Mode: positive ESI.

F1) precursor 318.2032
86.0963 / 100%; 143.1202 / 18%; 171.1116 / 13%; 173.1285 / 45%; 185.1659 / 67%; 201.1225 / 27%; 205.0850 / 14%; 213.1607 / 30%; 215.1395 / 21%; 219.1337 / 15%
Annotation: Ion C14H28N3O5+, likely [M+H]+ of C14H27N3O5; structure open. Estimated probability 0.79. RT 0.6 min.
Possible structures for C14H27N3O5 [M+H]+ (probability): 0.09 Val-Leu-Ser, CC(C)CC(NC(=O)C(N)C(C)C)C(=O)NC(CO)C(=O)O | 0.08 Val-Ile-Ser, CCC(C)C(NC(=O)C(N)C(C)C)C(=O)NC(CO)C(=O)O | 0.06 Leu-Val-Ser, CC(C)CC(N)C(=O)NC(C(=O)NC(CO)C(=O)O)C(C)C | 0.06 Ser-Ile-Val, CCC(C)C(NC(=O)C(N)CO)C(=O)NC(C(=O)O)C(C)C | 0.05 Leu-Ser-Val, CC(C)CC(N)C(=O)NC(CO)C(=O)NC(C(=O)O)C(C)C | 0.66 not listed
Peak formulas, by exact mass: 219.1337: C9H19N2O4+ | 215.1395: C10H19N2O3+ | 213.1607: C11H21N2O2+ | 201.1225: C9H17N2O3+ | 173.1285: C8H17N2O2+ | 171.1116: C8H15N2O2+ | 86.0963: C5H12N+

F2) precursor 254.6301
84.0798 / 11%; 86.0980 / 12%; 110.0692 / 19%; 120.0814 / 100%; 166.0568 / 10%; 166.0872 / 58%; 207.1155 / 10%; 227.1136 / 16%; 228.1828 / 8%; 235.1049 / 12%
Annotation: Formula: undetermined. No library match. RT 0.8 min.

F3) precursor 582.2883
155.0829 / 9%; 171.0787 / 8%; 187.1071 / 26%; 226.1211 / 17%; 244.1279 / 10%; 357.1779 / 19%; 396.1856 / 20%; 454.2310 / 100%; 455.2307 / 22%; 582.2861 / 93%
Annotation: Ion C25H40N7O9+, likely [M+H]+ of C25H39N7O9; structure open. Estimated probability 0.73. RT 0.8 min.
Possible structures for C25H39N7O9 [M+H]+ (probability): 0.16 CC(N)C(=O)NCC(=O)N1CCCC1C(=O)N1CC(O)CC1C(=O)NCC(=O)N1CCCC1C(=O)NC(C)C(=O)O (in silico) | 0.84 not listed
Peak formulas, by exact mass: 582.2861: precursor | 226.1211: C15H16NO+ | 187.1071: C8H15N2O3+

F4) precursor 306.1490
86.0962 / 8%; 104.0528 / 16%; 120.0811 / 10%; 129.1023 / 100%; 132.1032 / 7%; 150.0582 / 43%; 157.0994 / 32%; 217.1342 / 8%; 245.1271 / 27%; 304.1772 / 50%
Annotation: Small ions: 120.0811 C8H10N+, 86.0962 C5H12N+. Formula: undetermined. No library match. RT 0.9 min.

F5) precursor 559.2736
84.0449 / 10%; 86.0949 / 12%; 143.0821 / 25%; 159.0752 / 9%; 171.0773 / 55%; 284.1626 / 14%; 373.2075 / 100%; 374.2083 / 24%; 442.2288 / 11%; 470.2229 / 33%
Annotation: Ion C23H39N6O10+, likely [M+H]+ of C23H38N6O10; structure open. A better scan would help confirm this. Estimated probability 0.86. RT 1.1 min.
Peak formulas, by exact mass: 470.2229: C20H32N5O8+ | 442.2288: C19H32N5O7+ | 284.1626: C18H22NO2+ | 171.0773: C10H9N3+• | 159.0752: C6H11N2O3+ | 143.0821: C6H11N2O2+ | 84.0449: C4H6NO+

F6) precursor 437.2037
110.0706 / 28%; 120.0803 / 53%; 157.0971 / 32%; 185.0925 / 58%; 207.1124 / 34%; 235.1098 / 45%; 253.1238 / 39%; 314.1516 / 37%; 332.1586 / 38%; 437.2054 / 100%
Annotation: Small ions: 120.0803 C8H10N+. Possible markers: 120.0803 (phenylalanine immonium). Formula: undetermined. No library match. RT 1.3 min.

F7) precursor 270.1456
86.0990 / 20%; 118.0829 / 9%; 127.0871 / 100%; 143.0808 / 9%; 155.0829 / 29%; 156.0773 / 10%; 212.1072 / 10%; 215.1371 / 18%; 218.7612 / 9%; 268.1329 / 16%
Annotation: Ion C12H20N3O4+, likely [M+H]+ of C12H19N3O4; structure open. A better scan would help confirm this. Estimated probability 0.74. RT 1.4 min.
Peak formulas, by exact mass: 215.1371: C10H19N2O3+ | 143.0808: C6H11N2O2+ | 127.0871: C6H11N2O+

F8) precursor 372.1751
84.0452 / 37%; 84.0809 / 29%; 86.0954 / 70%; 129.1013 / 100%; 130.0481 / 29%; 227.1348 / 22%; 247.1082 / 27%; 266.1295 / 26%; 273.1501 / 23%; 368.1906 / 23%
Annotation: Small ions: 86.0954 C5H12N+, 84.0809 C5H10N+, 84.0452 C4H6NO+. Possible markers: 86.0954 (leucine or isoleucine immonium), 84.0809 (lysine or pipecolate immonium), 84.0452 (glutamate or glutamine fragment). Formula: undetermined. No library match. RT 1.5 min.

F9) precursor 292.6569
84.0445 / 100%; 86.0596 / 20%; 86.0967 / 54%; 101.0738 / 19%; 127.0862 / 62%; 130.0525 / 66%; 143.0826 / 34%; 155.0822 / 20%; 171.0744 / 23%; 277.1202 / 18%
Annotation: Small ions: 86.0967 C5H12N+, 86.0596 C4H8NO+, 84.0445 C4H6NO+. Possible markers: 86.0967 (leucine or isoleucine immonium), 84.0445 (glutamate or glutamine fragment). Formula: undetermined. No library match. RT 1.5 min.

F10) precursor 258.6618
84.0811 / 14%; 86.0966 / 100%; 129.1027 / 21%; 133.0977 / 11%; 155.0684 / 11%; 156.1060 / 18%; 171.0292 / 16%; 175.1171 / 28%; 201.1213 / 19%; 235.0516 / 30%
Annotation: Formula: undetermined. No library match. RT 1.8 min.

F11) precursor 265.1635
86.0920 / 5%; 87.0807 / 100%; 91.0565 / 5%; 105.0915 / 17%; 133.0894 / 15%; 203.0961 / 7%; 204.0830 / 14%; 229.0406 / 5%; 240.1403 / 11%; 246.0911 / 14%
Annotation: Best ion formula, uncertain: C12H25O6+. Estimated probability 0.66. RT 1.8 min.
Possible structures for C12H24O6 [M+H]+ (probability): 0.31 18-Crown-6, C1COCCOCCOCCOCCOCCO1 | 0.69 not listed
Peak formulas, by exact mass: 105.0915: C5H13O2+ | 87.0807: C5H11O+

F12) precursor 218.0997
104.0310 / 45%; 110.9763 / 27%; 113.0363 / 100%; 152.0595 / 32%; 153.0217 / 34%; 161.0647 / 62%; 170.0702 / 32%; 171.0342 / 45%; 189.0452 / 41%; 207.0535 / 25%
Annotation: Formula: undetermined. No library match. RT 1.9 min.

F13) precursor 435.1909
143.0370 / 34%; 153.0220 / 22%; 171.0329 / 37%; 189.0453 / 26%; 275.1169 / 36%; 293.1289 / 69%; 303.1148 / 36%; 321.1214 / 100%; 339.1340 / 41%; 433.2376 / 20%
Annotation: Formula: undetermined. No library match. RT 1.9 min.

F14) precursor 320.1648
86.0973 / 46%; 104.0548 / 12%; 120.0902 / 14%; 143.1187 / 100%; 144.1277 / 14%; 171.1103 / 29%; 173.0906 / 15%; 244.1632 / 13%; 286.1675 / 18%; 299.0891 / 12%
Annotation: Ion C13H26N3O4S+, likely [M+H]+ of C13H25N3O4S; structure open. A better scan would help confirm this. Estimated probability 0.83. RT 2.0 min.
Peak formulas, by exact mass: 244.1632: C11H22N3O3+ | 173.0906: C7H13N2O3+ | 143.1187: C7H15N2O+ | 86.0973: C5H12N+

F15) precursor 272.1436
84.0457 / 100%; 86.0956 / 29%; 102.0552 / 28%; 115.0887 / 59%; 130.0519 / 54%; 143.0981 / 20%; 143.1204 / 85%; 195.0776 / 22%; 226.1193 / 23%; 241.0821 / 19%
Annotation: Small ions: 102.0552 C4H8NO2+, 86.0956 C5H12N+. Possible markers: 86.0956 (leucine or isoleucine immonium). Formula: undetermined. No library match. RT 2.0 min.

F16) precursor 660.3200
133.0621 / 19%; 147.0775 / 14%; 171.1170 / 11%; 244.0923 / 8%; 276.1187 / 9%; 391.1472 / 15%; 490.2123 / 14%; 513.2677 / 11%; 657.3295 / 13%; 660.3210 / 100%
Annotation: Ion C27H46N7O12+, likely [M+H]+ of C27H45N7O12; structure open. A better scan would help confirm this. Estimated probability 0.88. RT 2.1 min.
Peak formulas, by exact mass: 660.3210: precursor | 171.1170: C13H15+ | 147.0775: C8H9N3+• | 133.0621: C7H7N3+•

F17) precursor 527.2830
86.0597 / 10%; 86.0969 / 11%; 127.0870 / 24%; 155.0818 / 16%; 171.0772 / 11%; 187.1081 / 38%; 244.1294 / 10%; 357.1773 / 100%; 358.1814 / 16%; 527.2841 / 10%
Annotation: Ion C23H39N6O8+, likely [M+H]+ of C23H38N6O8; structure open. A better scan would help confirm this. Estimated probability 0.92. RT 2.2 min.
Possible structures for C23H38N6O8 [M+H]+ (probability): 0.07 CC(C)CC(NC(=O)CN)C(=O)N1CC(O)CC1C(=O)NCC(=O)N1CCCC1C(=O)NC(C)C(=O)O (in silico) | 0.04 CCC(C)C(NC(=O)CN)C(=O)N1CC(O)CC1C(=O)NCC(=O)N1CCCC1C(=O)NC(C)C(=O)O (in silico) | 0.89 not listed
Peak formulas, by exact mass: 527.2841: precursor | 244.1294: C10H18N3O4+ | 187.1081: C8H15N2O3+ | 171.0772: C7H11N2O3+ | 155.0818: C7H11N2O2+ | 127.0870: C6H11N2O+ | 86.0969: C5H12N+ | 86.0597: C4H8NO+

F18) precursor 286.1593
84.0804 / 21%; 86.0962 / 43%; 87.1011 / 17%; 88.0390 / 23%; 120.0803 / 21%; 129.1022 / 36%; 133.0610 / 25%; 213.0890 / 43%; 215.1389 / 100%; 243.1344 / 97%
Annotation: Small ions: 120.0803 C8H10N+, 88.0390 C3H6NO2+, 86.0962 C5H12N+, 84.0804 C5H10N+. Possible markers: 120.0803 (phenylalanine immonium), 86.0962 (leucine or isoleucine immonium), 84.0804 (lysine or pipecolate immonium). Formula: undetermined. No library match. RT 2.3 min.

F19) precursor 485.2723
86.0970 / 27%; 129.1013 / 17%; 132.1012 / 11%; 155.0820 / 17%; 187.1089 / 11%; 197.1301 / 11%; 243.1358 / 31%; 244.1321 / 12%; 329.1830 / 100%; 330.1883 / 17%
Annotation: Best ion formula, uncertain: C21H37N6O7+. This spectrum alone may not be enough to confirm it. Estimated probability 0.56. RT 2.3 min.
Peak formulas, by exact mass: 244.1321: C15H18NO2+ | 187.1089: C11H13N3+• | 155.0820: C7H11N2O2+ | 132.1012: C6H14NO2+ | 129.1013: C6H13N2O+ | 86.0970: C5H12N+

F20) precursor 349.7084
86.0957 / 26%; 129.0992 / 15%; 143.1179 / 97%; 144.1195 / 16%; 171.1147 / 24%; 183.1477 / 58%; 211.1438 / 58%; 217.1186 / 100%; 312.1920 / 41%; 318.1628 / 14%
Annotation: Small ions: 86.0957 C5H12N+. Possible markers: 86.0957 (leucine or isoleucine immonium). Formula: undetermined. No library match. RT 2.4 min.

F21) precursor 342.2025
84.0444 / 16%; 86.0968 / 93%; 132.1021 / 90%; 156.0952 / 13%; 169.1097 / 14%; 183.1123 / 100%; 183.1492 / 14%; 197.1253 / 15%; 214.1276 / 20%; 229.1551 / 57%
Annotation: Ion C16H28N3O5+, likely [M+H]+ of C16H27N3O5; structure open. Estimated probability 0.79. RT 2.6 min.
Peak formulas, by exact mass: 229.1551: C11H21N2O3+ | 183.1492: C10H19N2O+ | 183.1123: C9H15N2O2+ | 132.1021: C6H14NO2+ | 86.0968: C5H12N+ | 84.0444: C4H6NO+

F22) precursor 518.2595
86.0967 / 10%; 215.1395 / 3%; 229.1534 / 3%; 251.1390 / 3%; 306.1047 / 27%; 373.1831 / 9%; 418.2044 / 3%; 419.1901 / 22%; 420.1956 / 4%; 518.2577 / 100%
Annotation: Small ions: 86.0967 C5H12N+. Possible markers: 86.0967 (leucine or isoleucine immonium). Formula: undetermined. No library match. RT 2.6 min.

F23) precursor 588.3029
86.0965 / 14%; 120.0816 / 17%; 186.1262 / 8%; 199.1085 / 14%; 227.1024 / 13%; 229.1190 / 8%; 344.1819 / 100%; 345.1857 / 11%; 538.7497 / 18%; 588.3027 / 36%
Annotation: Ion C29H42N5O8+, likely [M+H]+ of C29H41N5O8; structure open. A better scan would help confirm this. Estimated probability 0.84. RT 2.6 min.
Peak formulas, by exact mass: 588.3027: precursor | 229.1190: C10H17N2O4+ | 227.1024: C10H15N2O4+ | 199.1085: C9H15N2O3+ | 186.1262: C13H16N+ | 120.0816: C8H10N+ | 86.0965: C5H12N+

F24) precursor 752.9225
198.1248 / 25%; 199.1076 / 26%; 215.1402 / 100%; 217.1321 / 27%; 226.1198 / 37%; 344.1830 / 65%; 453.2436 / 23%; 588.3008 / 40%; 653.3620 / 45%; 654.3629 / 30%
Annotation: Formula: undetermined. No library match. RT 2.7 min.

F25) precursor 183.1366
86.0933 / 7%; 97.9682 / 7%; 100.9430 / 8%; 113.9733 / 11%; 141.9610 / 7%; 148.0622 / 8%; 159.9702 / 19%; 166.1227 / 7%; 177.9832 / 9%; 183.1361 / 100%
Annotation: Formula: undetermined. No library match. RT 2.9 min.

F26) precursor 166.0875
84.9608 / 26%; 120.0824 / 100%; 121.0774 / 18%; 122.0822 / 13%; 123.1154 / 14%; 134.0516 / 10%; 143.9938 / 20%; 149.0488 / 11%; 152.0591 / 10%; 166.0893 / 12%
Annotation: Losses from the precursor: CH2O2 to 120.0824. Formula: undetermined. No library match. RT 3.7 min.

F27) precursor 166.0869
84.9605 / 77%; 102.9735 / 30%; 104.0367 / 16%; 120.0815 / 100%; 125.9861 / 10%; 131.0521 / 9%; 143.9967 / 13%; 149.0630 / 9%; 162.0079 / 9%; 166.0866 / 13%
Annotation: Best ion formula, uncertain: C9H12NO2+. A better scan would help confirm this. Some main peaks are unassigned, so the spectrum may be mixed. RT 4.8 min.

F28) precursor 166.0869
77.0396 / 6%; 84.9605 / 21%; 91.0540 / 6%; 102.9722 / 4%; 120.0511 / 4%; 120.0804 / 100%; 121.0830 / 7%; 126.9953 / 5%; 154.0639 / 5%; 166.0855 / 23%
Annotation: [M+H]+ of C9H11NO2; best candidate, uncertain: Phenylalanine, NC(Cc1ccccc1)C(=O)O. Estimated probability 0.64. RT 5.6 min.
Possible structures for C9H11NO2 [M+H]+ (probability): 0.64 Phenylalanine, NC(Cc1ccccc1)C(=O)O | 0.36 not listed
Peak formulas, by exact mass: 166.0855: precursor | 120.0804: C8H10N+ | 91.0540: C7H7+ | 77.0396: C6H5+

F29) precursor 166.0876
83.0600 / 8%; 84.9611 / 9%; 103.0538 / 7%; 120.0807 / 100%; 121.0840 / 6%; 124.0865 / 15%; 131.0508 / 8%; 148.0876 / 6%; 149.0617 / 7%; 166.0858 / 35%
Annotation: Losses from the precursor: CH2O2 to 120.0807. Small ions: 120.0807 C8H10N+, 103.0538 C8H7+. Possible markers: 120.0807 (phenylalanine immonium). Formula: undetermined. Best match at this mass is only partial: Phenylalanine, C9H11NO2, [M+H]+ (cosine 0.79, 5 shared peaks). RT 6.9 min.

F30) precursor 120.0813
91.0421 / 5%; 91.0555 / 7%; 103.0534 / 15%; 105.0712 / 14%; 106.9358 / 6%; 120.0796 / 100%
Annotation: Composition C8H10N+; not identified further. A better scan would help confirm this. RT 8.5 min.

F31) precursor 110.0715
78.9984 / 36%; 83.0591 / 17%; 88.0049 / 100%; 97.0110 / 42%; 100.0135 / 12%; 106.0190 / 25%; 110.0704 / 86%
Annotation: Ion C5H8N3+, likely [M+H]+ of C5H7N3; structure open. RT 8.9 min.

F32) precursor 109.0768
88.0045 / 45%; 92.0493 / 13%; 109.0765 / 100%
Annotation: Composition C6H9N2+; not identified further. A better scan would help confirm this. RT 9.9 min.

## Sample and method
Source given for the study: Homo sapiens
Acquired on: maXis
This injection: method: C18 reverse phase, positive ESI, maXis Impact HD; setting: aerobic; medium: brain heart infusion broth; extract: SPE, 100% methanol elution; material: culture supernatant
Title: HMP cultures full set
